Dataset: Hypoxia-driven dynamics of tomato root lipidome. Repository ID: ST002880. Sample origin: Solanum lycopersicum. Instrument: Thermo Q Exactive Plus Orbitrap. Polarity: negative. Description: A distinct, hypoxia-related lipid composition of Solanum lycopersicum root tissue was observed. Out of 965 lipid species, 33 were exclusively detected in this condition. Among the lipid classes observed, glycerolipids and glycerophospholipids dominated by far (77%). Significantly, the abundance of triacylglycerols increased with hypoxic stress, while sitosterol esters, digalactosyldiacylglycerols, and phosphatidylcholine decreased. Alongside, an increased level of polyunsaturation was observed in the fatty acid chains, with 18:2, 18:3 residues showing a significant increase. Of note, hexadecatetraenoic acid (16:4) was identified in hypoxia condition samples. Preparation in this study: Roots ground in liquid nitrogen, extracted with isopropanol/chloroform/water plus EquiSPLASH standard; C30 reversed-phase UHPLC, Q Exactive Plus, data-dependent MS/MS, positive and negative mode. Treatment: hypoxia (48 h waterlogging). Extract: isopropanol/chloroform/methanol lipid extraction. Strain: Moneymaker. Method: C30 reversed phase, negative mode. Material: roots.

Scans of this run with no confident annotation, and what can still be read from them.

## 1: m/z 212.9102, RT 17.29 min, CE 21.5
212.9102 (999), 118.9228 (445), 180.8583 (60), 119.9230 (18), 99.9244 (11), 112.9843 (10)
Reads as inorganic or metal-containing ion. Estimated probability 0.80.

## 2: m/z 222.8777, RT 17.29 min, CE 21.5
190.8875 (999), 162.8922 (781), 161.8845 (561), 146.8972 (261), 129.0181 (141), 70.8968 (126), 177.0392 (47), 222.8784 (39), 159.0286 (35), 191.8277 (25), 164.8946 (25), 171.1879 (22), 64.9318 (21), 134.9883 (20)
Reads as inorganic or metal-containing ion. Estimated probability 0.80.

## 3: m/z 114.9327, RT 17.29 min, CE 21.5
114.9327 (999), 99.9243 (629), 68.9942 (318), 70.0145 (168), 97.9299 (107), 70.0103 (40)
Reads as inorganic or metal-containing ion. A better scan would help confirm this. Estimated probability 0.78.

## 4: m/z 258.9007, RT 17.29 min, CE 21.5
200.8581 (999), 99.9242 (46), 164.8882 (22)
Reads as inorganic or metal-containing ion. A better scan would help confirm this. Estimated probability 0.78.

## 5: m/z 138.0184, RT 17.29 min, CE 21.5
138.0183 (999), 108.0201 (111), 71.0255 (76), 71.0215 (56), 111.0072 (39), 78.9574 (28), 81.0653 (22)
Reads as inorganic or metal-containing ion. A better scan would help confirm this. Estimated probability 0.78.

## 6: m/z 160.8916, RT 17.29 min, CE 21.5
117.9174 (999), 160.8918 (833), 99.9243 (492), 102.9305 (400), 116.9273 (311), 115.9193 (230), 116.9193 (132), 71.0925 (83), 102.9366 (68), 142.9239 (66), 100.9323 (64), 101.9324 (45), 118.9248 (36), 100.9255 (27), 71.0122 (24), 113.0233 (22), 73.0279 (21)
Reads as inorganic or metal-containing ion. Estimated probability 0.80. The spectrum may be mixed.

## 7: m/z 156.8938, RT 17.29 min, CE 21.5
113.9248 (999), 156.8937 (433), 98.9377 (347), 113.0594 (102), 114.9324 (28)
Reads as inorganic or metal-containing ion. Estimated probability 0.80. The spectrum may be mixed.

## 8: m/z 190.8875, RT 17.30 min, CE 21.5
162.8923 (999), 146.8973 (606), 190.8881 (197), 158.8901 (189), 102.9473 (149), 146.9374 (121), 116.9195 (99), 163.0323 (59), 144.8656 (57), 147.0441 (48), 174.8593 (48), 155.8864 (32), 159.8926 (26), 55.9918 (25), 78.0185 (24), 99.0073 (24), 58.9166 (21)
Reads as inorganic or metal-containing ion. Estimated probability 0.80. The spectrum may be mixed.

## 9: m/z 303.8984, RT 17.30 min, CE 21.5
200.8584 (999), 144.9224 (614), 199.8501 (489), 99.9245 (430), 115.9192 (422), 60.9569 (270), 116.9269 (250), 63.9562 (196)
Reads as inorganic or metal-containing ion. Estimated probability 0.80.

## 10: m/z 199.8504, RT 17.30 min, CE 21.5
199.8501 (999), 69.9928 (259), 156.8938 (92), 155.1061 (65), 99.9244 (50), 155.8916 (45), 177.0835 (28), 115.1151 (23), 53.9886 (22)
Reads as inorganic or metal-containing ion. A better scan would help confirm this. Estimated probability 0.78.

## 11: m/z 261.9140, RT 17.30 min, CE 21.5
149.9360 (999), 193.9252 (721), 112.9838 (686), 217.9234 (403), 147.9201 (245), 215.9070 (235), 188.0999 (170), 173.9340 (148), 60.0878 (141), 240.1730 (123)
Reads as inorganic or metal-containing ion. Estimated probability 0.80.

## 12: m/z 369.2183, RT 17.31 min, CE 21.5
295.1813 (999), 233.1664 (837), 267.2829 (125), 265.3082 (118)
Best ion formula, uncertain: C22H29N2O3-. Estimated probability 0.83.
Annotated peaks: 233.1664 = C14H21N2O- (loss of C8H8O2); 295.1813 = C19H23N2O- (loss of C3H6O2)

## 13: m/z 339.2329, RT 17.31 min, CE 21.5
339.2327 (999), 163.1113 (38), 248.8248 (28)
Likely 2,2`-Methylenebis(6-tert-butyl-p-cresol), Cc1cc(Cc2cc(C)cc(C(C)(C)C)c2O)c(O)c(C(C)(C)C)c1 (C23H32O2, [M-H]-).

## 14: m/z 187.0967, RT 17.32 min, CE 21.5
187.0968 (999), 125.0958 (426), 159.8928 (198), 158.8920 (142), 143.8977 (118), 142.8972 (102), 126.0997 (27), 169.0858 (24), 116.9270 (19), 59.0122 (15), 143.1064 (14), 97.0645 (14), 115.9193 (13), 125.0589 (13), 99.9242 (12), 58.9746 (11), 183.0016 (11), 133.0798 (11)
Reads as inorganic or metal-containing ion. A better scan would help confirm this. Estimated probability 0.78.

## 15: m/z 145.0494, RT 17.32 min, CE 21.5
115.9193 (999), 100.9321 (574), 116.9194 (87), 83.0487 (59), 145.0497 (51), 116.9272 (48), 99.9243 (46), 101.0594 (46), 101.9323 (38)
Reads as inorganic or metal-containing ion. Estimated probability 0.80. The spectrum may be mixed.
